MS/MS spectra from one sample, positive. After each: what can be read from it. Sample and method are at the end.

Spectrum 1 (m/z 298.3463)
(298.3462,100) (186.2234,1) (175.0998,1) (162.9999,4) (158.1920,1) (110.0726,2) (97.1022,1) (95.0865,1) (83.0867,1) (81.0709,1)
Best ion formula, uncertain: C20H44N+. Retention time: 458 s.

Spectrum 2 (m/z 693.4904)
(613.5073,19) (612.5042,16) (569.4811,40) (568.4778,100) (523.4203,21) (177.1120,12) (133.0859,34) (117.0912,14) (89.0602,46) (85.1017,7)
Fragments with one fitting formula: 133.0859 C6H13O3+, 117.0912 C6H13O2+, 89.0602 C4H9O2+, 85.1017 C6H13+. Retention time: 365 s.

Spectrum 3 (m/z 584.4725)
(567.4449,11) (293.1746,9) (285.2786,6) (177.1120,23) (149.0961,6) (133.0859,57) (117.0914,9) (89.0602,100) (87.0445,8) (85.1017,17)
Tentatively CCCCCCCCCCCCCCOCCOCCOCCOCCOCCOCCOCCOCCO or a related isomer (C30H62O9, [M+NH4]+). Likely class: Organooxygen compounds. Retention time: 369 s.
Possible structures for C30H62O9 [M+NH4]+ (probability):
CCCCCCCCCCCCCCOCCOCCOCCOCCOCCOCCOCCOCCO (62%)
none of these (38%)
Fragment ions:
567.4449 C30H63O9+ (NH3 lost)
293.1746 C17H25O4+
285.2786 C18H37O2+
177.1120 C8H17O4+
149.0961 C10H13O+
133.0859 C6H13O3+
117.0914 C6H13O2+
89.0602 C4H9O2+
87.0445 C4H7O2+
85.1017 C6H13+

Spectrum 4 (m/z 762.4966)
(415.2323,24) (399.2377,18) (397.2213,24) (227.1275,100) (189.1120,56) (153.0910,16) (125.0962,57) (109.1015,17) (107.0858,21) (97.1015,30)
Likely formula C39H68O13 ([M+NH4]+, ion C39H72NO13+). Retention time: 305 s.
Fragment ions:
415.2323 C21H35O8+
399.2377 C21H35O7+
397.2213 C21H33O7+
227.1275 C12H19O4+
189.1120 C9H17O4+
153.0910 C9H13O2+
109.1015 C8H13+
107.0858 C8H11+
97.1015 C7H13+

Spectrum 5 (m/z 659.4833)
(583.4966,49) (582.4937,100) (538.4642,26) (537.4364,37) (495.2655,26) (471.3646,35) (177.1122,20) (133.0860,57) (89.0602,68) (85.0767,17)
Fragments with one fitting formula: 133.0860 C6H13O3+, 89.0602 C4H9O2+, 85.0767 C4H9N2+. Retention time: 380 s.

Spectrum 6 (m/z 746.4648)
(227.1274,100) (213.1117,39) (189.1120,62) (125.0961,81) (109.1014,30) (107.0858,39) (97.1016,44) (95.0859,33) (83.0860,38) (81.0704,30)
Fragments with one fitting formula: 109.1014 C8H13+, 107.0858 C8H11+, 97.1016 C7H13+, 95.0859 C7H11+, 83.0860 C6H11+, 81.0704 C6H9+. Retention time: 307 s.

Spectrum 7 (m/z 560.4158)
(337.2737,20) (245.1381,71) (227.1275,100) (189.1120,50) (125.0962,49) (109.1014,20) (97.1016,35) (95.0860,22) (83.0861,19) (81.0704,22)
Best ion formula, uncertain: C30H58NO8+. Retention time: 338 s.
Fragment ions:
337.2737 C21H37O3+
245.1381 C12H21O5+
227.1275 C12H19O4+
189.1120 C9H17O4+
109.1014 C8H13+
97.1016 C7H13+
95.0860 C7H11+
83.0861 C6H11+
81.0704 C6H9+

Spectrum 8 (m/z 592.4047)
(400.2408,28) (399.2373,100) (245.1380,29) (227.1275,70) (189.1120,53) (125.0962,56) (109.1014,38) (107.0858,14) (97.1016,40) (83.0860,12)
Likely formula C30H54O10 ([M+NH4]+, ion C30H58NO10+). Retention time: 339 s.
Fragment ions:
245.1380 C12H21O5+
227.1275 C12H19O4+
189.1120 C9H17O4+
109.1014 C8H13+
107.0858 C8H11+
97.1016 C7H13+
83.0860 C6H11+

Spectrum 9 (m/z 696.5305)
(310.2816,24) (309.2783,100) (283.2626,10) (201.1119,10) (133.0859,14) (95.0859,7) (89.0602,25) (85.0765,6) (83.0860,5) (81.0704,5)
Fragments with one fitting formula: 133.0859 C6H13O3+, 95.0859 C7H11+, 89.0602 C4H9O2+, 85.0765 C4H9N2+, 83.0860 C6H11+, 81.0704 C6H9+. Retention time: 350 s.

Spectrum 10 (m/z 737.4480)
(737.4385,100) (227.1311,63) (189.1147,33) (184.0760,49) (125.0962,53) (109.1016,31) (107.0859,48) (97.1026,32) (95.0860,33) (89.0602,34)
Fragments with one fitting formula: 109.1016 C8H13+, 107.0859 C8H11+, 95.0860 C7H11+, 89.0602 C4H9O2+. Retention time: 311 s.

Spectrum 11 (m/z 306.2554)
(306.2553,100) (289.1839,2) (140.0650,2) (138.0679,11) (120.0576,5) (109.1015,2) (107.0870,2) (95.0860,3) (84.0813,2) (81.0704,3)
Likely (3-chloro-2-hydroxypropyl)-dodecyl-dimethylazanium, CCCCCCCCCCCC[N+](C)(C)CC(O)CCl or a close isomer (C17H37ClNO, [M]+). Retention time: 299 s.
Possible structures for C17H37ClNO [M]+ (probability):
(3-chloro-2-hydroxypropyl)-dodecyl-dimethylazanium, CCCCCCCCCCCC[N+](C)(C)CC(O)CCl (72%)
none of these (28%)
Fragment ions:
306.2553 precursor
138.0679 C5H13ClNO+
120.0576 C5H11ClN+
109.1015 C8H13+
95.0860 C7H11+
84.0813 C5H10N+
81.0704 C6H9+

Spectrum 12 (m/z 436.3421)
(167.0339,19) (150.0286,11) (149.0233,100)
Likely formula C26H42O4 ([M+NH4]+, ion C26H46NO4+). Likely class: Benzene and substituted derivatives. Retention time: 540 s.
Possible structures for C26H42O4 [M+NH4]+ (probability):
Dinonyl phthalate, CCCCCCCCCOC(=O)c1ccccc1C(=O)OCCCCCCCCC (10%)
dinonan-2-yl benzene-1,3-dicarboxylate, CCCCCCCC(C)OC(=O)c1cccc(C(=O)OC(C)CCCCCCC)c1 (3%)
Di(2,6-dimethyl-4-heptyl) phthalate, CC(C)CC(CC(C)C)OC(=O)c1ccccc1C(=O)OC(CC(C)C)CC(C)C (3%)
none of these (84%)
Fragment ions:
167.0339 C8H7O4+
149.0233 C8H5O3+

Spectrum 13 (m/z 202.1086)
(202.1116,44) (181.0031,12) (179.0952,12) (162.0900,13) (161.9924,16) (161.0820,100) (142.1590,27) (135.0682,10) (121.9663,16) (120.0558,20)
Ion formula C10H12N5+; adduct and structure open. This scan alone may not settle the call. Retention time: 464 s.
Fragment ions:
162.0900 C8H10N4+•
161.0820 C8H9N4+ (C2H3N lost)
120.0558 C6H6N3+ (C4H6N2 lost)

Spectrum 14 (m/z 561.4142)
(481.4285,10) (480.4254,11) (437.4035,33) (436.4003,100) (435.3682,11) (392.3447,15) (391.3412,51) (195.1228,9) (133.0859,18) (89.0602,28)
Fragments with one fitting formula: 133.0859 C6H13O3+, 89.0602 C4H9O2+. Retention time: 360 s.

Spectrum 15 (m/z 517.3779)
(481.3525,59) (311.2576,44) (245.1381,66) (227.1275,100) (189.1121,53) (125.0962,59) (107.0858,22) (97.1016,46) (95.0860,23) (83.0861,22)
Fragments with one fitting formula: 107.0858 C8H11+, 97.1016 C7H13+, 95.0860 C7H11+, 83.0861 C6H11+. Retention time: 322 s.

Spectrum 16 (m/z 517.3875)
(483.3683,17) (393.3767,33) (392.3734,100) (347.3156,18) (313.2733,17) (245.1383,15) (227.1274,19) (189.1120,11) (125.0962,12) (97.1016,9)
Fragments with one fitting formula: 97.1016 C7H13+. Retention time: 357 s.

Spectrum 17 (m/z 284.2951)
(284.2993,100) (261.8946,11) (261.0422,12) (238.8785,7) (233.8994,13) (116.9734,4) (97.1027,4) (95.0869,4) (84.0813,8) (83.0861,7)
Fragments with one fitting formula: 84.0813 C5H10N+, 83.0861 C6H11+. Retention time: 371 s.

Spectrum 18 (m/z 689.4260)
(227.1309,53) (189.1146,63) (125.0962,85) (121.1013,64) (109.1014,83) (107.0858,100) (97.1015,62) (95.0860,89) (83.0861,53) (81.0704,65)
Fragments with one fitting formula: 109.1014 C8H13+, 107.0858 C8H11+, 97.1015 C7H13+, 95.0860 C7H11+, 83.0861 C6H11+, 81.0704 C6H9+. Retention time: 315 s.

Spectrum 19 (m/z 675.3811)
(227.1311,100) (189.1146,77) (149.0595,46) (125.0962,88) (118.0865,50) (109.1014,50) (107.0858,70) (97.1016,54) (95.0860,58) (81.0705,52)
Fragments with one fitting formula: 118.0865 C5H12NO2+, 109.1014 C8H13+, 107.0858 C8H11+, 97.1016 C7H13+, 95.0860 C7H11+, 81.0705 C6H9+. Retention time: 302 s.

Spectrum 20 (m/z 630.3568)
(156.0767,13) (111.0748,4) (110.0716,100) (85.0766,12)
Fragments with one fitting formula: 156.0767 C6H10N3O2+, 110.0716 C5H8N3+, 85.0766 C4H9N2+. Retention time: 390 s.

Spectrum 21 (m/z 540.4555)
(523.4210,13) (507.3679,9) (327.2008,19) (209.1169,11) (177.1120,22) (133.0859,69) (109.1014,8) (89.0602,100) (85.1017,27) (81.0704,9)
Fragments with one fitting formula: 133.0859 C6H13O3+, 109.1014 C8H13+, 89.0602 C4H9O2+, 85.1017 C6H13+, 81.0704 C6H9+. Retention time: 340 s.

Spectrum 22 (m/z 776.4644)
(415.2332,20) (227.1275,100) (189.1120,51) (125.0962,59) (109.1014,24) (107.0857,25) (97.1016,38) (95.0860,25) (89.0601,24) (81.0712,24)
Fragments with one fitting formula: 109.1014 C8H13+, 107.0857 C8H11+, 97.1016 C7H13+, 95.0860 C7H11+, 89.0601 C4H9O2+. Retention time: 311 s.

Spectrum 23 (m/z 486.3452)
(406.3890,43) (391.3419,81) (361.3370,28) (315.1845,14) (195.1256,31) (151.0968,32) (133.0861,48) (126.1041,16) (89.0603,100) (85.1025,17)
Best ion formula, uncertain: C23H52NO7S+. Retention time: 374 s.
Fragment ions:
391.3419 C22H47O5+ (CH5NO2S lost)
195.1256 C11H17NO2+•
151.0968 C6H15O4+
133.0861 C6H13O3+
89.0603 C4H9O2+

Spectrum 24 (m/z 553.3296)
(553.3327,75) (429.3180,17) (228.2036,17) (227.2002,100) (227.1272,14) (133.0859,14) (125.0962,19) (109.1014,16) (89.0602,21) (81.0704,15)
Fragments with one fitting formula: 133.0859 C6H13O3+, 109.1014 C8H13+, 89.0602 C4H9O2+, 81.0704 C6H9+. Retention time: 323 s.

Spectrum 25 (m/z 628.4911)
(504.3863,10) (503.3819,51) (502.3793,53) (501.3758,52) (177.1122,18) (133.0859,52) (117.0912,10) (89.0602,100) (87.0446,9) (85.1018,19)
Fragments with one fitting formula: 133.0859 C6H13O3+, 117.0912 C6H13O2+, 89.0602 C4H9O2+, 87.0446 C4H7O2+, 85.1018 C6H13+. Retention time: 364 s.

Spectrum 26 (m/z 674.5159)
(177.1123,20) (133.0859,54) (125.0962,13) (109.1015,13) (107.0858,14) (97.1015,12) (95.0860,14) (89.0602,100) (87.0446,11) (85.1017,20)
Fragments with one fitting formula: 133.0859 C6H13O3+, 109.1015 C8H13+, 107.0858 C8H11+, 97.1015 C7H13+, 95.0860 C7H11+, 89.0602 C4H9O2+, 87.0446 C4H7O2+, 85.1017 C6H13+. Retention time: 322 s.

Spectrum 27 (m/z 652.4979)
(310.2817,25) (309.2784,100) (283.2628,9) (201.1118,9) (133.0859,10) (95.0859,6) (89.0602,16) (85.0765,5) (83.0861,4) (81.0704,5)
Tentatively CCCCCCCCC=CCCCCCCCC(=O)OCCOCCOCCOCCOCCOCCOCCOCCO or a related isomer (C34H66O10, [M+NH4]+). Likely class: Fatty Acyls. Retention time: 351 s.
Possible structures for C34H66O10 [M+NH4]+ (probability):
CCCCCCCCC=CCCCCCCCC(=O)OCCOCCOCCOCCOCCOCCOCCOCCO (55%)
none of these (45%)
Fragment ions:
309.2784 C20H37O2+
283.2628 C18H35O2+
201.1118 C10H17O4+
95.0859 C7H11+
81.0704 C6H9+

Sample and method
Source given for the study: environmental samples
Mass spectrometer: Q Exactive
Study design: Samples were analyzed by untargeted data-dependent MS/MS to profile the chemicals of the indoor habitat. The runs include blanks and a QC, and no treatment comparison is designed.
Run details: material: surface swab; setting: roommates apartment; extract: 50% ethanol swab
Data set: MS Human Habitat Group 4
MassIVE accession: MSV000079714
